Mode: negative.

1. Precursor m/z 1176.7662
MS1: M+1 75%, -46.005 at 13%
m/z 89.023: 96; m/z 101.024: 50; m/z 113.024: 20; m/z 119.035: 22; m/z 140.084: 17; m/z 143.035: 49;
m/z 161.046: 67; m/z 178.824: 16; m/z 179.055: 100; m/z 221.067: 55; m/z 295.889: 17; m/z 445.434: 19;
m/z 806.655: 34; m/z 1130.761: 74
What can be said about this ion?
Ion formula probably C61H110NO20-. Estimated probability 0.75. Eluted at 685 s. Energy setting: 25.

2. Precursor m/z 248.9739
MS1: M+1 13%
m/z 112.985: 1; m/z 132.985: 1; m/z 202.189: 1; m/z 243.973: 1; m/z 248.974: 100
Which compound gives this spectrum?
Likely inorganic or metal-containing ion. Estimated probability 0.65. Eluted at 685 s. Energy setting: 25.

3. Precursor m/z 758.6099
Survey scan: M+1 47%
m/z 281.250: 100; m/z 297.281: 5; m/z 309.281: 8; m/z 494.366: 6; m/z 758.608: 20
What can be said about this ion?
C43H85NO7P-; most likely C43H86NO7P as [M-H]-. No structure assigned. Likely class: Glycerophospholipids. Estimated probability 0.98. Eluted at 745 s. Energy setting: 25.

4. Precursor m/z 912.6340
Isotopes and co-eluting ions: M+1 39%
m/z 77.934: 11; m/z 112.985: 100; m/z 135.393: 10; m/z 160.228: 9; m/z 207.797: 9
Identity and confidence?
Ion formula probably C48H92NNaO11P-. This ion alone may not settle the call. Eluted at 759 s. Energy setting: 25.

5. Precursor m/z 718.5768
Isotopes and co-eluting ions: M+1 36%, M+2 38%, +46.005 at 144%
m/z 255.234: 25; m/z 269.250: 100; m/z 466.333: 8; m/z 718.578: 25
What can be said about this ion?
Ion formula probably C40H81NO7P-. Likely class: Glycerophospholipids. Estimated probability 0.65. Eluted at 691 s. Energy setting: 25.

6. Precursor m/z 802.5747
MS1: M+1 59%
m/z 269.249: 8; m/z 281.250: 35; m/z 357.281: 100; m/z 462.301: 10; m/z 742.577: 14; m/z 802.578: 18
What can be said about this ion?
Ion formula probably C45H82NNaO7P-. Eluted at 684 s. Energy setting: 25.

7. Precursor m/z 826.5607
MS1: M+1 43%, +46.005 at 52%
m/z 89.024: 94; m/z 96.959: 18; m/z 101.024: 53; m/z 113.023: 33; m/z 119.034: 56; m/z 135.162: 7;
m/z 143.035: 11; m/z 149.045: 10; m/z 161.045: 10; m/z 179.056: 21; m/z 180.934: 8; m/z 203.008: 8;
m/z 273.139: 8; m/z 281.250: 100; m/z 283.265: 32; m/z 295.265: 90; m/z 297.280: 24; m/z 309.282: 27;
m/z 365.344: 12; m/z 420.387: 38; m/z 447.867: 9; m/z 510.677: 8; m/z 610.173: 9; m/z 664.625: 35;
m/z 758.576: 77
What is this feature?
A weak lead: PE 37:1, C42H82NO8P, [M-H+HCOONa]-. This ion alone may not settle the call. Estimated probability 0.63. Eluted at 752 s. Energy setting: 25.

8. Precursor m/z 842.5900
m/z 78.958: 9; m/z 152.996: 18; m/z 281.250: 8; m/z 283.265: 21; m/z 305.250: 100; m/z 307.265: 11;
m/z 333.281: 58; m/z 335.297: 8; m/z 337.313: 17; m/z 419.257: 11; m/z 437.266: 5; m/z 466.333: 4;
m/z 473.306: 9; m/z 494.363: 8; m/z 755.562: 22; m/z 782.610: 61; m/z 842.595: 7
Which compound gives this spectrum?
Ion formula probably C44H86NNaO10P-. This ion alone may not settle the call. Estimated probability 0.77. The spectrum may be mixed. Eluted at 711 s. Energy setting: 25.

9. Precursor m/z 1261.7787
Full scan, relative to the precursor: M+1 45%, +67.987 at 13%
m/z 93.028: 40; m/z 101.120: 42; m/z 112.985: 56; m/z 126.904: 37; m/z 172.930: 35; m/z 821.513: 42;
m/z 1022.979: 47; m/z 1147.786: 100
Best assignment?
Ion formula probably C62H112F3N2O20-. This ion alone may not settle the call. Estimated probability 0.69. Eluted at 742 s. Energy setting: 25.

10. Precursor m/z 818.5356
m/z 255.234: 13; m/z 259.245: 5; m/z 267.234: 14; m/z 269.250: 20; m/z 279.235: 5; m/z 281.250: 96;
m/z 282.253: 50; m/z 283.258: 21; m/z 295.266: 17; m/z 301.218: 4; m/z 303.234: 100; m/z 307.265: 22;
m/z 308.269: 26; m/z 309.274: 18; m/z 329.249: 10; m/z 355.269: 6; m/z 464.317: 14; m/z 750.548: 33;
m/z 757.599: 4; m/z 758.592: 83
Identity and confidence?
Likely the lipid PE O-38:5 (C43H78NO7P, [M-H+HCOONa]-). This ion alone may not settle the call. Estimated probability 0.86. The spectrum may be mixed. Eluted at 688 s. Energy setting: 25.

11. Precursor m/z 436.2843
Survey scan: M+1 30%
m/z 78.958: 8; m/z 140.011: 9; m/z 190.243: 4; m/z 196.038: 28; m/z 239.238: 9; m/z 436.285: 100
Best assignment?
Ion formula C21H43NO6P-; adduct and structure open. Eluted at 691 s. Energy setting: 25.

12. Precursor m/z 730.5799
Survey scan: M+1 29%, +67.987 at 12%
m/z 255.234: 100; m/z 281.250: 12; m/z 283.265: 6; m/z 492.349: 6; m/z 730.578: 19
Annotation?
C41H81NO7P-; most likely C41H82NO7P as [M-H]-. No structure assigned. Likely class: Glycerophospholipids. Estimated probability 0.94. Eluted at 728 s. Energy setting: 25.

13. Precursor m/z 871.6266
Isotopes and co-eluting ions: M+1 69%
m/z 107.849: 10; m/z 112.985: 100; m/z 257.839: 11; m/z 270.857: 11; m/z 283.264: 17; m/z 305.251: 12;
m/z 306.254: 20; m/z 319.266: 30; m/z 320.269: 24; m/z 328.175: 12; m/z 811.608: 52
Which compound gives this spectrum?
Ion formula probably C48H89NO10P-. The selected precursor is its M+1 isotope peak. Eluted at 701 s. Energy setting: 25.

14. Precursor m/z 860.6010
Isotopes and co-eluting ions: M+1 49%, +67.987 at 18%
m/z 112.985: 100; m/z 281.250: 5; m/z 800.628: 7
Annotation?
Ion formula C44H88NNaO11P-; adduct and structure open. This ion alone may not settle the call. Eluted at 739 s. Energy setting: 25.

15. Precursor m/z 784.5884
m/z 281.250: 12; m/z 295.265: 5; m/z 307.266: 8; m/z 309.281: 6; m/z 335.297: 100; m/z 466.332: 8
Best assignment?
C44H83NO8P-; most likely C44H84NO8P as [M-H]-. No structure assigned. Likely class: Glycerophospholipids. Estimated probability 0.98. The spectrum may be mixed. Eluted at 757 s. Energy setting: 25.

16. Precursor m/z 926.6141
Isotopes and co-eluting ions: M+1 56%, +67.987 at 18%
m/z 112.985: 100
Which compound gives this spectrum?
Ion formula probably C48H90NNaO12P-. This ion alone may not settle the call. Eluted at 713 s. Energy setting: 25.

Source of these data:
Organism: Homo sapiens
Acquired on: ABI Sciex 6600 TripleTOF
This injection: strain: PLC/PRF/5 (PLC) hepatocellular carcinoma cell line; material: Cultured cells; genotype: circLARP2 knockout; chromatography: HILIC; ACQUITY UPLC BEH Amide (100 x 2.1mm,1.7um)
Data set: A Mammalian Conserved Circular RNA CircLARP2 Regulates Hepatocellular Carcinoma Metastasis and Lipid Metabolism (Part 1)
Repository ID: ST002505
